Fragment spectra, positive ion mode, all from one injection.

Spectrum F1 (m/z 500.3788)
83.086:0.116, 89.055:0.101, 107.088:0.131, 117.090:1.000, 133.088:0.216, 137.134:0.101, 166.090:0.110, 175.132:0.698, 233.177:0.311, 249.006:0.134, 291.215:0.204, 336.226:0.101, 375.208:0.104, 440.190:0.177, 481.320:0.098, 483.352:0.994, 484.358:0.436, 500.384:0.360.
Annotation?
Ion formula probably C24H54NO9+. RT = 4.5 min.
Peak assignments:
83.086 = C6H11+
117.090 = C6H13O2+
175.132 = C9H19O3+
233.177 = C15H23NO+•
483.352 = C24H51O9+
500.384 = C24H54NO9+ (precursor)

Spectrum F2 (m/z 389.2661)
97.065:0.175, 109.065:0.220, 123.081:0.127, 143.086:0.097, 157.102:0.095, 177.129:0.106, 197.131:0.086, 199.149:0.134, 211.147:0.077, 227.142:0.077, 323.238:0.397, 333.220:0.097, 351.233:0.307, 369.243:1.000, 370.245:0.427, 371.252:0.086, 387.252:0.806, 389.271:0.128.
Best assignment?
Ion formula probably C24H37O4+. This scan alone may not settle the call. RT = 4.9 min

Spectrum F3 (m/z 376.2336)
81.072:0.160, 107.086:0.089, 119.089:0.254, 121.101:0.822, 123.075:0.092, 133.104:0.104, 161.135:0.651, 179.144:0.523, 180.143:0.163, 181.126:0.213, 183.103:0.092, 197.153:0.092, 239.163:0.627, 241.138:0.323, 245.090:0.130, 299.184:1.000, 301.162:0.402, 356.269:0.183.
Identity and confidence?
Ion C18H34NO7+, likely [M+NH4]+ of C18H30O7; structure open. This scan alone may not settle the call. RT = 4.8 min.
Peak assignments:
107.086 = C8H11+
121.101 = C9H13+
179.144 = C12H19O+
197.153 = C12H21O2+
239.163 = C14H23O3+
245.090 = C10H15NO6+•
299.184 = C16H27O5+

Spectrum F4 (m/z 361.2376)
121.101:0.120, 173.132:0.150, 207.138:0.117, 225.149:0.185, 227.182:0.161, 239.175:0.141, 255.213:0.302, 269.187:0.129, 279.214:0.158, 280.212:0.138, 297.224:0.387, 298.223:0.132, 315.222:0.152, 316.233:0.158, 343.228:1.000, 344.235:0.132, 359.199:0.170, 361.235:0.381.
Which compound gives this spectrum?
Composition C22H33O4+; not identified further. RT = 4.8 min

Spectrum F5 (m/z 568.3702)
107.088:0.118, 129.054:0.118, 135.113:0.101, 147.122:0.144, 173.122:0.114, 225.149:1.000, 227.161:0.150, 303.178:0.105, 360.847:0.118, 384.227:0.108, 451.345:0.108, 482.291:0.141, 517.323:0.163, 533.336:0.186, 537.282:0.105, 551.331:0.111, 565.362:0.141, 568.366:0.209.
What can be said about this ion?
Losses from the precursor: H2O + NH3 to 533.336. Small ions: 135.113 C5H15N2O2+. Formula: undetermined. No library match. RT = 4.6 min

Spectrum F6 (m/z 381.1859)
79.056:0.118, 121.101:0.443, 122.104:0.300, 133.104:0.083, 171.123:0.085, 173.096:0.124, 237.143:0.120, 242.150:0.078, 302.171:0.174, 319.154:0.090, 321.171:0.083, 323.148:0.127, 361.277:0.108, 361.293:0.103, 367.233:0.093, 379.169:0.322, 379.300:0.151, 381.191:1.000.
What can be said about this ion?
Ion formula probably C18H30NaO7+. This scan alone may not settle the call. RT = 4.7 min

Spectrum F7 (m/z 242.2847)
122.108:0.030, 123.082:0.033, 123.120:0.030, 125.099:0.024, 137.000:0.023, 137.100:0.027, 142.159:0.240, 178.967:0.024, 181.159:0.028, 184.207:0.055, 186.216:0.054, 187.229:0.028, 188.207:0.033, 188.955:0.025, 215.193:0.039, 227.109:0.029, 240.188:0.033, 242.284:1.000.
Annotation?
Composition C16H36N+; not identified further. RT = 4.5 min

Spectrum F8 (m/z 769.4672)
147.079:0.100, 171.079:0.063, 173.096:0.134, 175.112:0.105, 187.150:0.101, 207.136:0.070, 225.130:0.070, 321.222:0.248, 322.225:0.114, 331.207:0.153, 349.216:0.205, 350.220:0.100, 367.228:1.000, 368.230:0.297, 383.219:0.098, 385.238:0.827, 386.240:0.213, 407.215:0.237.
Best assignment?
Ion formula probably C48H65O8+. RT = 4.7 min.
Peak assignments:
173.096 = C12H13O+
175.112 = C12H15O+
321.222 = C23H29O+
331.207 = C24H27O+
349.216 = C24H29O2+
367.228 = C24H31O3+
385.238 = C24H33O4+

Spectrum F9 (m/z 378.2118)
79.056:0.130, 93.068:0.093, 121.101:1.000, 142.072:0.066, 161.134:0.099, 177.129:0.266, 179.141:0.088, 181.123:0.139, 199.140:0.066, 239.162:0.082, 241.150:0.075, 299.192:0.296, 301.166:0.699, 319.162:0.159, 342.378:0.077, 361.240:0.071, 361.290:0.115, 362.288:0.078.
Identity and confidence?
Composition C17H32NO8+; not identified further. This scan alone may not settle the call. RT = 4.7 min.
Peak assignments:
121.101 = C9H13+
161.134 = C12H17+
181.123 = C11H17O2+
301.166 = C15H25O6+

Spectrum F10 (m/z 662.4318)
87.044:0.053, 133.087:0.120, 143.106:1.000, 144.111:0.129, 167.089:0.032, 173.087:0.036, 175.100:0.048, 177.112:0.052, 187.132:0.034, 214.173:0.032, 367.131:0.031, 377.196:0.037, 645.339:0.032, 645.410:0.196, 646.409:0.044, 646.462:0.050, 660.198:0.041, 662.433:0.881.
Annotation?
Ion formula probably C30H64NO14+. This scan alone may not settle the call. RT = 4.5 min.
Peak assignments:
87.044 = C4H7O2+
143.106 = C8H15O2+
177.112 = C8H17O4+
662.433 = C30H64NO14+ (precursor)

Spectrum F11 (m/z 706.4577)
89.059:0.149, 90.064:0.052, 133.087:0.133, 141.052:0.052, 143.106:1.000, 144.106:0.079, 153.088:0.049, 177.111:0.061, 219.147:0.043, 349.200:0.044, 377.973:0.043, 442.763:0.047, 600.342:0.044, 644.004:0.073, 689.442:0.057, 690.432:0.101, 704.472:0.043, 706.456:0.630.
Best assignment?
Ion formula probably C32H68NO15+. RT = 4.6 min.
Peak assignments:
89.059 = C4H9O2+
143.106 = C8H15O2+
177.111 = C8H17O4+
349.200 = C20H29O5+
690.432 = C31H64NO15+
706.456 = C32H68NO15+ (precursor)

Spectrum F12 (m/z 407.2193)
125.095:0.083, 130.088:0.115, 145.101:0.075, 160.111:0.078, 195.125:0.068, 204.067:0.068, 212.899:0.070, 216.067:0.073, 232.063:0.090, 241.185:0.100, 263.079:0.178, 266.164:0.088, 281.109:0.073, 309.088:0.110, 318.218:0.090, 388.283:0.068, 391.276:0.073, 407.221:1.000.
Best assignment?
Ion formula probably C24H32NaO4+. This scan alone may not settle the call. RT = 4.7 min

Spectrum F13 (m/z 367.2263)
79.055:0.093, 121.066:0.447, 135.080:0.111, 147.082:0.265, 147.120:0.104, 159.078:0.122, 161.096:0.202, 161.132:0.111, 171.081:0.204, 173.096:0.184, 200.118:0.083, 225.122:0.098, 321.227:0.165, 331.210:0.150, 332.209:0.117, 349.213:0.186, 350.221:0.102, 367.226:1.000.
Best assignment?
Composition C24H31O3+; not identified further. RT = 4.7 min

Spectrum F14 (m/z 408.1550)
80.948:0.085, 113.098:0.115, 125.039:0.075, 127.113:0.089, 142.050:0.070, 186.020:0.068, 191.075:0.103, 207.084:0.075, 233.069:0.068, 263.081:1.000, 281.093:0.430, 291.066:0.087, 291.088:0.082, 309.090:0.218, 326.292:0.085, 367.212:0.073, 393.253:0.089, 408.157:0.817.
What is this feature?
Ion formula probably C22H22N3O5+. This scan alone may not settle the call. RT = 4.7 min.
Chance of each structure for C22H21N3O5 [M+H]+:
CC(C)C(NC(=O)c1cc2c([nH]c3ccccc32)c(-c2ccc(CO)o2)n1)C(=O)O (in silico) (0.11)
not listed (0.89)
Peak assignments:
127.113 = C8H15O+
142.050 = C6H8NO3+
263.081 = C16H11N2O2+
281.093 = C16H13N2O3+
291.066 = C18H11O4+
309.090 = C20H11N3O+•
408.157 = C22H22N3O5+ (precursor)

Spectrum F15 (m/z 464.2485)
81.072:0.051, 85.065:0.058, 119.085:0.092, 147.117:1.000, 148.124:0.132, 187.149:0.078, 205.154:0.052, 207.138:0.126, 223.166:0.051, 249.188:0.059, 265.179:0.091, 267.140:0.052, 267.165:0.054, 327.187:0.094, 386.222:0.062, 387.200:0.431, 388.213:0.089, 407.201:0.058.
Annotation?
Ion C21H38NO10+, likely [M+NH4]+ of C21H34O10; structure open. This scan alone may not settle the call. RT = 5.0 min.
Peak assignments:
85.065 = C5H9O+
119.085 = C9H11+
147.117 = C11H15+
187.149 = C14H19+
207.138 = C13H19O2+
265.179 = C16H25O3+
387.200 = C19H31O8+

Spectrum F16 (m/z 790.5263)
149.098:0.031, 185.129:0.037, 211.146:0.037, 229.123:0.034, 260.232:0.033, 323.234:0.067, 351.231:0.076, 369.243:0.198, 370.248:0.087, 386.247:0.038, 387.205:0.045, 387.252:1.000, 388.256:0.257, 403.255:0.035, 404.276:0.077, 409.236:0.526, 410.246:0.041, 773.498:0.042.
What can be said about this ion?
Ion formula probably C48H72NO8+. Another ion of the same compound would help confirm this. RT = 4.9 min.
Peak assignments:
351.231 = C24H31O2+
369.243 = C24H33O3+
387.252 = C24H35O4+
409.236 = C26H33O4+
410.246 = C29H32NO+
773.498 = C48H69O8+

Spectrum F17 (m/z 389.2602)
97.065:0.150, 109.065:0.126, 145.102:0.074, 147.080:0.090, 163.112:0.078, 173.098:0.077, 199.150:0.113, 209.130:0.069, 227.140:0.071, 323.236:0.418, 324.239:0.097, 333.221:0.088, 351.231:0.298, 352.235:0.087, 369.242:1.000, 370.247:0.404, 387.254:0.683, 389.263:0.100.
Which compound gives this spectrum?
Small ions: 145.102 C11H13+. Formula: undetermined. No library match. RT = 4.9 min

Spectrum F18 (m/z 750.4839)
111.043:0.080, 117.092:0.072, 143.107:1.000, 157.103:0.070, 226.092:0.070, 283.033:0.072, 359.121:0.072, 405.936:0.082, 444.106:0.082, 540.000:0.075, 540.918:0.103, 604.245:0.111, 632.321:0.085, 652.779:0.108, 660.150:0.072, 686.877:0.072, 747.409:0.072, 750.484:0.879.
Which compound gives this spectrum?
Ion formula probably C34H72NO16+. This scan alone may not settle the call. RT = 4.6 min.
Chance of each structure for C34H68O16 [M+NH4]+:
CCCCCC(=O)OCCOCCOCCOCCOCCOCCOCCOCCOCCOCCOCCOCCOCCOCCO (in silico) (0.13)
not listed (0.87)
Peak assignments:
111.043 = C6H7O2+
117.092 = C6H13O2+
143.107 = C8H15O2+
226.092 = C7H16NO7+
750.484 = C34H72NO16+ (precursor)

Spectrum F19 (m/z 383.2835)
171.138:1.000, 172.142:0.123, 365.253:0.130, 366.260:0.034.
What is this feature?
Ion C18H40NO7+, likely [M+NH4]+ of C18H36O7; structure open. The selected precursor is its M+1 isotope peak. RT = 5.0 min

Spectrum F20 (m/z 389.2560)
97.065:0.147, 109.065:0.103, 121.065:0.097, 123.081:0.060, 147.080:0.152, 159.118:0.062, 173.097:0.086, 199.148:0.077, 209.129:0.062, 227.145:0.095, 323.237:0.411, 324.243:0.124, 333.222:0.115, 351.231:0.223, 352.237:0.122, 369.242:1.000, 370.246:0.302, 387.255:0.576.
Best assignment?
Small ions: 159.118 C12H15+, 123.081 C8H11O+, 121.065 C8H9O+. Formula: undetermined. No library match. RT = 4.8 min

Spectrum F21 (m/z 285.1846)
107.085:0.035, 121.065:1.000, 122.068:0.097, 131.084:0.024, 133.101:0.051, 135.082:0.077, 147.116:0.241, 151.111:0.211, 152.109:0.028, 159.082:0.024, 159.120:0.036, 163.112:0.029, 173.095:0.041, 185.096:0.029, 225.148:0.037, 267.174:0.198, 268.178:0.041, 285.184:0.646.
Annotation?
Likely Androsta-1,4-Dien-3,17-Dione, CC12C=CC(=O)C=C1CCC1C2CCC2(C)C(=O)CCC12 (C19H24O2, [M+H]+). Class: Steroids and steroid derivatives. RT = 4.5 min.
Chance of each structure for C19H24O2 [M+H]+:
Androsta-1,4-Dien-3,17-Dione, CC12C=CC(=O)C=C1CCC1C2CCC2(C)C(=O)CCC12 (0.75)
CC12CCC3C(CCC4=CC(=O)C=CC43C)C1CC(=O)C2 (0.10)
not listed (0.15)
Peak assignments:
121.065 = C8H9O+
151.111 = C10H15O+
267.174 = C19H23O+
285.184 = C19H25O2+ (precursor)

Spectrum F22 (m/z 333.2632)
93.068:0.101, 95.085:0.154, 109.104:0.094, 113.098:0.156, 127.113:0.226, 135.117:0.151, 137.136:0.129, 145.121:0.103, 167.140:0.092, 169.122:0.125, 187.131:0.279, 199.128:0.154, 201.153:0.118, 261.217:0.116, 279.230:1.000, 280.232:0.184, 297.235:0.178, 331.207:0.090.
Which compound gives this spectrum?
Composition C18H37O5+; not identified further. This scan alone may not settle the call. RT = 4.9 min

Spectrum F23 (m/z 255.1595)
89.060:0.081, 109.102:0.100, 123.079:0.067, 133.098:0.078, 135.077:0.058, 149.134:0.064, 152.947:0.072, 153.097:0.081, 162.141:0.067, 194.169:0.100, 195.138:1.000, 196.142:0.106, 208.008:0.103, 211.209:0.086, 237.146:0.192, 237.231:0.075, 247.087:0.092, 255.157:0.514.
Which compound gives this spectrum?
Losses from the precursor: C2H4O2 to 195.138. Tentative formulas, best first: C14H23O4+ (score 0.82, explains 34%). The first would be C14H22O4 as [M+H]+. Under C14H23O4+: main product ions: 195.138 C12H19O2+, 109.102 C8H13+. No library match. RT = 4.6 min

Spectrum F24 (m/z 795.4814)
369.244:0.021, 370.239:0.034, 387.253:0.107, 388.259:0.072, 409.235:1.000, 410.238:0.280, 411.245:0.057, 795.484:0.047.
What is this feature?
Ion formula probably C48H68NaO8+. Class: Steroids and steroid derivatives. RT = 4.8 min

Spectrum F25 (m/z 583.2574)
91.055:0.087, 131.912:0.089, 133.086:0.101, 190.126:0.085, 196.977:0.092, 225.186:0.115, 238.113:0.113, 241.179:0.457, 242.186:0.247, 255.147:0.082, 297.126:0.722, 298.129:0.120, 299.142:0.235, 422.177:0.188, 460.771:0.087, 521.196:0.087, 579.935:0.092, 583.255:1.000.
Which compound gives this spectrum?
Ion C33H35N4O6+, likely [M+H]+ of C33H34N4O6; structure open. This scan alone may not settle the call. RT = 4.8 min.
Peak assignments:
91.055 = C7H7+
225.186 = C14H25O2+
241.179 = C14H25O3+
242.186 = C12H24N3O2+
255.147 = C13H21NO4+•
299.142 = C22H19O+
422.177 = C28H24NO3+
583.255 = C33H35N4O6+ (precursor)

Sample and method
Species: Homo sapiens
MS platform: maXis impact HD
This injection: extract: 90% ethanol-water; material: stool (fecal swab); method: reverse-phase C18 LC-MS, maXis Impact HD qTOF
Data set: American Gut Phase 1 - Metabolomics
Accession: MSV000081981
